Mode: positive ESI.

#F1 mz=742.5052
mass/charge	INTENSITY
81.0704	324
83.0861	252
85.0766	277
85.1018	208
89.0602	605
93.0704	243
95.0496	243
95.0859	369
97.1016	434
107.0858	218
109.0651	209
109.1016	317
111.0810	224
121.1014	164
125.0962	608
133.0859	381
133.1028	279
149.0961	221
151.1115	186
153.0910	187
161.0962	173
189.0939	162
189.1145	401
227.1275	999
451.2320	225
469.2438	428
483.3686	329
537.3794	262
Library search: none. Formula: undetermined. Low-mass fragments fit 151.1115 C10H15O+, 111.0810 C7H11O+, 109.1016 C8H13+, 109.0651 C7H9O+, 107.0858 C8H11+, 97.1016 C7H13+, 95.0859 C7H11+, 95.0496 C6H7O+, 93.0704 C7H9+, 89.0602 C4H9O2+, 85.1018 C6H13+, 85.0766 C4H9N2+, 83.0861 C6H11+, 81.0704 C6H9+. RT = 6.0 min

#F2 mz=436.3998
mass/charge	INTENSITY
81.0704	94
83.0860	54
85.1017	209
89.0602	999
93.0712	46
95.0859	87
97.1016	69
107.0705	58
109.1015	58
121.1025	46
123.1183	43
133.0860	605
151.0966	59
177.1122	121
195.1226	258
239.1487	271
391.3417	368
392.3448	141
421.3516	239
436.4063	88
Likely formula C24H50O5 ([M+NH4]+, ion C24H54NO5+). RT = 6.0 min.
Fragment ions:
- 81.0704 C6H9+
- 83.0860 C6H11+
- 85.1017 C6H13+
- 95.0859 C7H11+
- 97.1016 C7H13+
- 107.0705 C4H11O3+
- 109.1015 C8H13+
- 151.0966 C6H15O4+
- 195.1226 C8H19O5+
- 391.3417 C22H47O5+ loss of C2H7N
Structure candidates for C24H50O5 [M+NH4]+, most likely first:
- 2-[2-[2-(2-hexadecoxyethoxy)ethoxy]ethoxy]ethanol, CCCCCCCCCCCCCCCCOCCOCCOCCOCCO (0.50)
- not listed (0.50)

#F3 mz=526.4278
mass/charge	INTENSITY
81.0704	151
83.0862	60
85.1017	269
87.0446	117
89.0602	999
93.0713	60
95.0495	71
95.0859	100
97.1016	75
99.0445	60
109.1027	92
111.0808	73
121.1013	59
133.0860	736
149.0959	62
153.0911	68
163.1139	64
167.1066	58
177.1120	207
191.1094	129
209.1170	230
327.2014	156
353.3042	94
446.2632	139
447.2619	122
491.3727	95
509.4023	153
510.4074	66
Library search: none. Formula: undetermined. Losses from the precursor: NH3 to 509.4023. Low-mass fragments fit 111.0808 C7H11O+, 99.0445 C5H7O2+, 97.1016 C7H13+, 95.0859 C7H11+, 95.0495 C6H7O+, 89.0602 C4H9O2+, 87.0446 C4H7O2+, 85.1017 C6H13+, 83.0862 C6H11+, 81.0704 C6H9+. RT = 6.0 min

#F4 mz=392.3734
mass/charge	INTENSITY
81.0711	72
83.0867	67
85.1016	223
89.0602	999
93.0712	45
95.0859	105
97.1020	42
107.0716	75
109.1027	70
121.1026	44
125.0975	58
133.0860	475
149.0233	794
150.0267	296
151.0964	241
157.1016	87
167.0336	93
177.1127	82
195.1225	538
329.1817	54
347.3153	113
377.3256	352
Ion formula probably C22H50NO4+. RT = 6.0 min.
Fragment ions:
- 85.1016 C6H13+
- 95.0859 C7H11+
- 97.1020 C7H13+
- 151.0964 C6H15O4+
- 347.3153 C20H43O4+ loss of C2H7N
Structure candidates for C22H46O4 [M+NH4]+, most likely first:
- 2-[2-(2-hexadecoxyethoxy)ethoxy]ethanol, CCCCCCCCCCCCCCCCOCCOCCOCCO (0.41)
- not listed (0.59)

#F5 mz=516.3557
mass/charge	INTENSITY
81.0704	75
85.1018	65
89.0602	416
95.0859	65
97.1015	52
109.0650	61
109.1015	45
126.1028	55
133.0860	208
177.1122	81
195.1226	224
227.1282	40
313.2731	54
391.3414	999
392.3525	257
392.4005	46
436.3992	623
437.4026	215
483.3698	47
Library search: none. Formula: undetermined. Losses from the precursor: SO3 to 436.3992. Low-mass fragments fit 109.0650 C7H9O+, 97.1015 C7H13+, 95.0859 C7H11+, 89.0602 C4H9O2+, 85.1018 C6H13+, 81.0704 C6H9+. RT = 6.0 min

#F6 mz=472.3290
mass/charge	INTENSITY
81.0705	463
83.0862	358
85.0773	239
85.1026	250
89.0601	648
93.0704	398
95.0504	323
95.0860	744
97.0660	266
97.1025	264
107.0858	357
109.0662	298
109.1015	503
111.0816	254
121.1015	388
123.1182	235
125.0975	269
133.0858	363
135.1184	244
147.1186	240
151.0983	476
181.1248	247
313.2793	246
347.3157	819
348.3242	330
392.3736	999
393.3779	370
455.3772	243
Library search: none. Formula: undetermined. Losses from the precursor: SO3 to 392.3736. Low-mass fragments fit 109.1015 C8H13+, 107.0858 C8H11+, 95.0860 C7H11+, 93.0704 C7H9+, 89.0601 C4H9O2+, 83.0862 C6H11+, 81.0705 C6H9+. RT = 6.0 min

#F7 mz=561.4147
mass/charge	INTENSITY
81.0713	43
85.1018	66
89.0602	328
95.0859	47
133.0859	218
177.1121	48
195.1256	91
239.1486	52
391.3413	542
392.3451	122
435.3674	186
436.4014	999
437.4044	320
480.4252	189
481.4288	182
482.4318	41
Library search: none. Formula: undetermined. Low-mass fragments fit 89.0602 C4H9O2+, 85.1018 C6H13+. RT = 6.0 min

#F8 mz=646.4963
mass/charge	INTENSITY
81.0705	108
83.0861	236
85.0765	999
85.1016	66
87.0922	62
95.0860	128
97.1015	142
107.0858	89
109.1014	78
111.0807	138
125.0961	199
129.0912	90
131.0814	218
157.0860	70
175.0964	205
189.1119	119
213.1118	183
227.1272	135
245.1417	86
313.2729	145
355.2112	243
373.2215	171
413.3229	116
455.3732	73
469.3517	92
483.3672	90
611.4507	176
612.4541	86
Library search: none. Formula: undetermined. Low-mass fragments fit 157.0860 C8H13O3+, 131.0814 C5H11N2O2+, 129.0912 C7H13O2+, 111.0807 C7H11O+, 109.1014 C8H13+, 107.0858 C8H11+, 97.1015 C7H13+, 95.0860 C7H11+, 87.0922 C4H11N2+, 85.1016 C6H13+, 85.0765 C4H9N2+, 83.0861 C6H11+, 81.0705 C6H9+. RT = 6.0 min

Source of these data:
Source given for the study: drinking fountain
Acquired on: Q Exactive
Preparation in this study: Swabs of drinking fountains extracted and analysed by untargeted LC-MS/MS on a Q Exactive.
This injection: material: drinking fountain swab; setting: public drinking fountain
Dataset: Wide MS Course Human Habitat Group 5
